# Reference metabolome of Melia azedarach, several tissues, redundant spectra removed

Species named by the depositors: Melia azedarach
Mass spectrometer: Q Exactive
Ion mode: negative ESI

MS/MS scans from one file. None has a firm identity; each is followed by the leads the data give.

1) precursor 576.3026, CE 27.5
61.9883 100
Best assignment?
Tentative composition C27H46NO12-. Confidence 0.51.

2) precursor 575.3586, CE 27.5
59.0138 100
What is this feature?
Likely formula C33H52O8 ([M-H]-, ion C33H51O8-). Confidence 0.72.
Structure candidates for C33H52O8 [M-H]-, most likely first: Agosterol A, CC(=O)OC1C=C2C3CCC(C(C)C(O)CCC(C)C)C3(C)CC(O)C2C2(C)CCC(OC(C)=O)C(OC(C)=O)C12, p=0.15; other, p=0.85
Peak formulas, by exact mass: 59.0138 = C2H3O2-

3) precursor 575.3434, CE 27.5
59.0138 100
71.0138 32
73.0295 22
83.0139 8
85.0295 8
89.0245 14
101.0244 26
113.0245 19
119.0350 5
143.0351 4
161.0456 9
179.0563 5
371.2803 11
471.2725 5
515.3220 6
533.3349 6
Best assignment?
Ranked ion formulas (unconfirmed): C29H51O11-, score 0.90. Assuming C29H51O11-: main product ions: 533.3349 C27H49O10-, 371.2803 C21H39O5-, 179.0563 C6H11O6-, 161.0456 C6H9O5-, 119.0350 C4H7O4-, 113.0245 C5H5O3-, 101.0244 C4H5O3-, 89.0245 C3H5O3-, 85.0295 C4H5O2-, 83.0139 C4H3O2-, 73.0295 C3H5O2-, 71.0138 C3H3O2-, 59.0138 C2H3O2-. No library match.

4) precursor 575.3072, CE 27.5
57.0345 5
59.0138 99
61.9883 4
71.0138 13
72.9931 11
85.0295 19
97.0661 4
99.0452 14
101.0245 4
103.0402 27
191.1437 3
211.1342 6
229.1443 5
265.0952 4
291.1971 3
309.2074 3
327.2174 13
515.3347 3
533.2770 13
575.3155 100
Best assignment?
Small ions: 103.0402 C4H7O3-, 99.0452 C5H7O2-, 85.0295 C4H5O2-, 72.9931 C2HO3-, 71.0138 C3H3O2-, 59.0138 C2H3O2-. Formula: undetermined. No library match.

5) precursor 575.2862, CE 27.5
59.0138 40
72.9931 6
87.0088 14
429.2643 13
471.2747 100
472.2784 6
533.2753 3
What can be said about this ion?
Likely formula C31H44O10 ([M-H]-, ion C31H43O10-).

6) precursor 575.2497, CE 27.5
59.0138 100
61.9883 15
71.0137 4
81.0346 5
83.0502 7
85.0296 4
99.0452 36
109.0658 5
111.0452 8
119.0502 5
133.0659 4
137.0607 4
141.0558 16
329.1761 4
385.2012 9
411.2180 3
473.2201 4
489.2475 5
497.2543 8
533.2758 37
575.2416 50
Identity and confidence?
Small ions: 141.0558 C7H9O3-, 111.0452 C6H7O2-, 109.0658 C7H9O-, 99.0452 C5H7O2-, 83.0502 C5H7O-, 59.0138 C2H3O2-. Formula: undetermined. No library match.

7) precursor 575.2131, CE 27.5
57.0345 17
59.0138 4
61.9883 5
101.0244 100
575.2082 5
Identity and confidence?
Tentative composition C29H35O12-. Confidence 0.79.
Peak formulas, by exact mass: 57.0345 = C3H5O-; 59.0138 = C2H3O2-; 101.0244 = C4H5O3-; 575.2082 = C29H35O12- (precursor)

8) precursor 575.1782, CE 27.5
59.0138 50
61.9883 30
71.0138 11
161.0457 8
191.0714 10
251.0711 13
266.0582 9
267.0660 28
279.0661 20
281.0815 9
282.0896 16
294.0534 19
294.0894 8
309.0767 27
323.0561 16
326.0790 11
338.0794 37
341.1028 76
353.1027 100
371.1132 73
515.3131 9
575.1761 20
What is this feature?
Ion formula C28H31O13-; adduct and structure open.
